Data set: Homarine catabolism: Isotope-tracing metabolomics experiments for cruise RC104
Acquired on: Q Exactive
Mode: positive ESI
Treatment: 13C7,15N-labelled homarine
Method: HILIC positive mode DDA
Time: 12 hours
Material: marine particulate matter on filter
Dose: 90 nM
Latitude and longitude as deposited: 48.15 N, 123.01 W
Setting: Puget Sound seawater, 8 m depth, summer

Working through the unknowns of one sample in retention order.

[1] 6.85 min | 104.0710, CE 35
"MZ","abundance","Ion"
"51.9033","4",""
"57.0343","26","C3H5O+ (CH5NO lost)"
"58.0659","9","C3H8N+ (CH2O2 lost)"
"62.9298","10",""
"86.0607","100","C4H8NO+ (H2O lost)"
"104.0710","67","C4H10NO2+ (precursor)"
Result: Likely 3-aminoisobutanoic acid, CC(CN)C(=O)O (C4H9NO2, [M+H]+). Confidence 0.79.
Possible structures for C4H9NO2 [M+H]+ (probability): 0.79 3-aminoisobutanoic acid, CC(CN)C(=O)O; 0.21 none of these

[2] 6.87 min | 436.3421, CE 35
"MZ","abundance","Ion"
"59.0882","24",""
"85.0421","25",""
"128.9537","43",""
"149.0233","100","C8H5O3+"
Result: Tentative composition C26H46NO4+. Class: Benzene and substituted derivatives. Confidence 0.62.

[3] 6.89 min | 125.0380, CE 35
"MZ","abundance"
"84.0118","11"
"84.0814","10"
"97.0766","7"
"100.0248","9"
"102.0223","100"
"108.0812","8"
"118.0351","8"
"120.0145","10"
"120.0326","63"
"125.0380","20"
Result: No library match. No formula scored well.

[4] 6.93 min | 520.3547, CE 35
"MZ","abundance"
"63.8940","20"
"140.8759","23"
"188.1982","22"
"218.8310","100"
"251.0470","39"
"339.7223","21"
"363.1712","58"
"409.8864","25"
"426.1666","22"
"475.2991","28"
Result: Tentative composition C30H51NO4P+. A better scan would help confirm this. Some main peaks are unassigned, so the spectrum may be mixed.

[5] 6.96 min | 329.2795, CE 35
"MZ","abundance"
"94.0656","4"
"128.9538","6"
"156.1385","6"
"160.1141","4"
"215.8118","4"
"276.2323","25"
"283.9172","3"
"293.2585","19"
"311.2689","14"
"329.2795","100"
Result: Composition C18H37N2O3+; not identified further.

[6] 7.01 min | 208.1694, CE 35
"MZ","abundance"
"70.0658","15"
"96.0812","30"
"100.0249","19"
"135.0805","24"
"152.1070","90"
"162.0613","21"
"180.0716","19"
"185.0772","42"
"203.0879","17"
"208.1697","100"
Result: Composition C13H22NO+; not identified further.

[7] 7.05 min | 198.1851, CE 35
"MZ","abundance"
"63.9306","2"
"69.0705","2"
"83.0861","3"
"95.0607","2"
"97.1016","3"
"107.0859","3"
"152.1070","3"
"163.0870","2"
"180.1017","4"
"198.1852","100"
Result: Composition C12H24NO+; not identified further. The spectrum may be mixed.

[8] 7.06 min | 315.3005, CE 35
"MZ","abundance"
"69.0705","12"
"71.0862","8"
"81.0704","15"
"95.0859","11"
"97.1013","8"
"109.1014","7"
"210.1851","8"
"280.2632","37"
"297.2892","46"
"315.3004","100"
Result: Composition C18H39N2O2+; not identified further.

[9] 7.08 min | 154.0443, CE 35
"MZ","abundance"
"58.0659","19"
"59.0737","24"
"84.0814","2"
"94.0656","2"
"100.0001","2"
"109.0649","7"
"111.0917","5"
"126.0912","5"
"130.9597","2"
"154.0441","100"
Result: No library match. No formula scored well. Low-mass fragments fit 109.0649 C7H9O+, 94.0656 C6H8N+.

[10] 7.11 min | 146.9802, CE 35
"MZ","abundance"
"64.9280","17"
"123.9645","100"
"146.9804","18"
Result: Likely magnesium adduct ion: MgC2H4N2O2Cl+. Confidence 0.69.

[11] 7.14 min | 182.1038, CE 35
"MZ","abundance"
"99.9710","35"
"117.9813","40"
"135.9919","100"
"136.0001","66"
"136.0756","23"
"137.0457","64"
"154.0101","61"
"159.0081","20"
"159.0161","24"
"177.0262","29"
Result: Tentative composition C7H12N5O+. A better scan would help confirm this. Some main peaks are unassigned, so the spectrum may be mixed.

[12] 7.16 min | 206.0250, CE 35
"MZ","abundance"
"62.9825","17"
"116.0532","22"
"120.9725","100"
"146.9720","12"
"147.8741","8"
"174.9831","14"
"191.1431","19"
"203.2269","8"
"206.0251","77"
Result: Reads as inorganic or metal-containing ion. Confidence 0.80.

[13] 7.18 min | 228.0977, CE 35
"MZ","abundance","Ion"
"67.0550","27","C5H7+"
"81.0703","28","C6H9+"
"83.0861","39","C6H11+"
"95.0860","75","C7H11+"
"109.1015","57","C8H13+"
"112.0508","100","C4H6N3O+"
"141.0005","81",""
"170.0267","51",""
"175.1479","49",""
"193.1583","31",""
Result: Tentatively Deoxycytidine, N=c1ccn(C2CC(O)C(CO)O2)c(O)n1 or a related isomer (C9H13N3O4, [M+H]+). Confidence 0.59. The spectrum may be mixed.
Possible structures for C9H13N3O4 [M+H]+ (probability): 0.35 Deoxycytidine, N=c1ccn(C2CC(O)C(CO)O2)c(O)n1; 0.04 CC1OC(n2ccc(N)nc2=O)C(O)C1O; 0.03 Pentopyranine-C, N=c1ccn(C2OCC(O)CC2O)c(O)n1; 0.58 none of these

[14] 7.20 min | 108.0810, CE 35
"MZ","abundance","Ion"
"67.0549","1","C5H7+ (C2H3N lost)"
"80.0578","1",""
"93.0578","1","C6H7N+•"
"108.0811","100","C7H10N+ (precursor)"
Result: Tentative composition C7H10N+. Confidence 0.80.

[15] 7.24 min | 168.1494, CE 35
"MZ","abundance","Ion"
"109.0763","100","C6H9N2+ (C3H9N lost)"
"127.0728","7",""
"145.0094","5",""
"145.0278","4",""
"163.0199","5",""
"168.1496","88","C9H18N3+ (precursor)"
Result: C9H18N3+; most likely C9H17N3 as [M+H]+. No structure assigned. Confidence 0.76.
Possible structures for C9H17N3 [M+H]+ (probability): 0.07 N-[2-(1H-imidazol-5-yl)ethyl]-N-methylpropan-2-amine, CC(C)N(C)CCc1cnc[nH]1; 0.06 N-[2-(1H-imidazol-5-yl)ethyl]-N-methylpropan-1-amine, CCCN(C)CCc1cnc[nH]1; 0.87 none of these

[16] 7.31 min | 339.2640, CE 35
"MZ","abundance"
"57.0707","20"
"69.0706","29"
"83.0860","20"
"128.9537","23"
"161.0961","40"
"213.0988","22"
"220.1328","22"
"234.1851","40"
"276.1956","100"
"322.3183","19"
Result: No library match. No formula scored well. Low-mass fragments fit 161.0961 C11H13O+, 83.0860 C6H11+.

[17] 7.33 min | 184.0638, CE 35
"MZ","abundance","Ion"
"86.0970","4","C5H12N+ (H2O4S lost)"
"104.1074","100","C5H14NO+ choline"
"184.0638","85","C5H14NO4S+ (precursor)"
Result: Likely choline sulfate, C[N+](C)(C)CCOS(=O)(=O)[O-] (C5H13NO4S, [M+H]+). Class: Organic sulfuric acids and derivatives. Confidence 0.82.
Possible structures for C5H13NO4S [M+H]+ (probability): 0.82 choline sulfate, C[N+](C)(C)CCOS(=O)(=O)[O-]; 0.18 none of these

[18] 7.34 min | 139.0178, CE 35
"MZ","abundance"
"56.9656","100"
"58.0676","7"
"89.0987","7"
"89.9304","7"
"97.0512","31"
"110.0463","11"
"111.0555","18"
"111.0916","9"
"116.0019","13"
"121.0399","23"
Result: Likely calcium adduct ion: CaC4H7N2O+. A better scan would help confirm this. Confidence 0.90.

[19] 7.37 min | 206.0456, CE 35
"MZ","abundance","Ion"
"62.9824","15",""
"97.9403","8",""
"116.0531","9",""
"120.9725","100",""
"138.9825","11",""
"146.9722","25","C2H4NaO4S+ (C3H9N lost)"
"148.0339","9",""
"174.9833","11",""
"191.1427","15",""
"206.0459","78","C5H13NNaO4S+ (precursor)"
Result: Likely choline sulfate, C[N+](C)(C)CCOS(=O)(=O)[O-] (C5H13NO4S, [M+Na]+). Class: Organic sulfuric acids and derivatives. A better scan would help confirm this. Confidence 0.76. The spectrum may be mixed.
Possible structures for C5H13NO4S [M+Na]+ (probability): 0.76 choline sulfate, C[N+](C)(C)CCOS(=O)(=O)[O-]; 0.24 none of these

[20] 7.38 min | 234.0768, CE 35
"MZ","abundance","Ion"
"112.0736","14","C4H11NNaO+"
"144.9929","73","C3H6NaO3S+ (C4H11NO lost)"
"178.1227","6",""
"187.8828","10",""
"210.8991","9",""
"215.7997","11",""
"234.0769","100","C7H17NNaO4S+ (precursor)"
Result: Tentatively C[N+](C)(CCO)CCCS(=O)(=O)[O-] (C7H17NO4S, [M+Na]+). Class: Organic sulfonic acids and derivatives. Confidence 0.54.
Possible structures for C7H17NO4S [M+Na]+ (probability): 0.54 C[N+](C)(CCO)CCCS(=O)(=O)[O-]; 0.46 none of these

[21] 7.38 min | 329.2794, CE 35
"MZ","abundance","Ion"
"128.9538","8",""
"156.1385","5","C9H18NO+"
"214.1315","33",""
"214.1448","21","C11H20NO3+"
"276.2325","32","C18H30NO+ (2 H2O + NH3 lost)"
"276.9458","6",""
"293.2588","23","C18H33N2O+ (2 H2O lost)"
"301.9733","5",""
"311.2697","14","C18H35N2O2+ (H2O lost)"
"329.2795","100","C18H37N2O3+ (precursor)"
Result: Tentative composition C18H37N2O3+. Confidence 0.61.

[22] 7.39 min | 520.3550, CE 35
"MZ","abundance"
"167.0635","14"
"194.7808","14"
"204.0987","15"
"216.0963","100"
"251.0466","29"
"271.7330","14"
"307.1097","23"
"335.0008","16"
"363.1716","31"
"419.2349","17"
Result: Tentative composition C30H51NO4P+. A better scan would help confirm this. Some main peaks are unassigned, so the spectrum may be mixed.

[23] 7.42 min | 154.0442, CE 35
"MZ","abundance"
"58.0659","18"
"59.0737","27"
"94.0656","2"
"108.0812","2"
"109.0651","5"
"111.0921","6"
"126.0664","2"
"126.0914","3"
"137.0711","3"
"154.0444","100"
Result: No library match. No formula scored well. Low-mass fragments fit 109.0651 C7H9O+, 94.0656 C6H8N+.

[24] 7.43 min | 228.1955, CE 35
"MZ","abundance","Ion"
"67.0549","33","C5H7+"
"81.0705","54","C6H9+"
"83.0861","36","C6H11+"
"95.0860","95","C7H11+"
"109.1014","58","C8H13+"
"128.9538","42",""
"141.0006","100",""
"170.0271","64",""
"175.1479","63","C13H19+ (2 H2O + NH3 lost)"
"193.1588","41","C13H21O+ (H2O + NH3 lost)"
Result: C13H26NO2+; most likely C13H25NO2 as [M+H]+. No structure assigned. Confidence 0.72. The spectrum may be mixed.
Possible structures for C13H25NO2 [M+H]+ (probability): 0.33 13-aminotridec-8-enoic acid, NCCCCC=CCCCCCCC(=O)O; 0.67 none of these

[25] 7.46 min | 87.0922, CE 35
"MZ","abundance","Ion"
"70.0658","100","C4H8N+ (NH3 lost)"
"87.0922","24","C4H11N2+ (precursor)"
Result: C4H11N2+; most likely C4H10N2 as [M+H]+. No structure assigned. Confidence 0.85.
Possible structures for C4H10N2 [M+H]+ (probability): 0.11 2-methylprop-1-ene-1,1-diamine, CC(C)=C(N)N; 0.04 1-imino-2-methylpropan-2-amine, CC(C)(N)C=N; 0.04 but-3-ene-1,1-diamine, C=CCC(N)N; 0.04 2-(methylideneamino)propan-2-amine, C=NC(C)(C)N; 0.03 pyrrolidin-3-amine, NC1CCNC1; 0.74 none of these

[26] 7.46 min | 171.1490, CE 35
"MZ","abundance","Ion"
"72.0451","5","C3H6NO+ (C6H13N lost)"
"89.0714","6","C3H9N2O+ (C6H10 lost)"
"125.1074","100","C7H13N2+ (C2H6O lost)"
"154.0863","4",""
"171.1492","10","C9H19N2O+ (precursor)"
Result: Tentative composition C9H19N2O+. The call may need more than this one scan. Confidence 0.74. The spectrum may be mixed.

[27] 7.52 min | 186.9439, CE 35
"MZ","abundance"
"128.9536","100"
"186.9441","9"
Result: Reads as inorganic or metal-containing ion. Confidence 0.80.

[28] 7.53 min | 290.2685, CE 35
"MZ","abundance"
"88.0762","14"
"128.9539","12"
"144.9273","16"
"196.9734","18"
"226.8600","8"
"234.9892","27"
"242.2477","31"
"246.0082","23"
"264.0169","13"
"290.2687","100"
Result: Tentative composition C16H36NO3+. A better scan would help confirm this.

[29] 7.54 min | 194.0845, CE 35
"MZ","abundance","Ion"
"58.0659","4","C3H8N+"
"71.0737","7",""
"72.0815","66","C4H10N+"
"123.0112","21","C3H7O3S+ (C4H9N lost)"
"135.0441","12",""
"141.0216","4",""
"147.0804","8",""
"194.0846","100","C7H16NO3S+ (precursor)"
Result: Tentative composition C7H16NO3S+. Confidence 0.77.

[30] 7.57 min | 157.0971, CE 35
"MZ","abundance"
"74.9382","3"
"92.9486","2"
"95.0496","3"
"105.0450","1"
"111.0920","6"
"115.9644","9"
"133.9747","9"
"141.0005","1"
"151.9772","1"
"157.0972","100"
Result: C7H13N2O2+; most likely C7H12N2O2 as [M+H]+. No structure assigned.
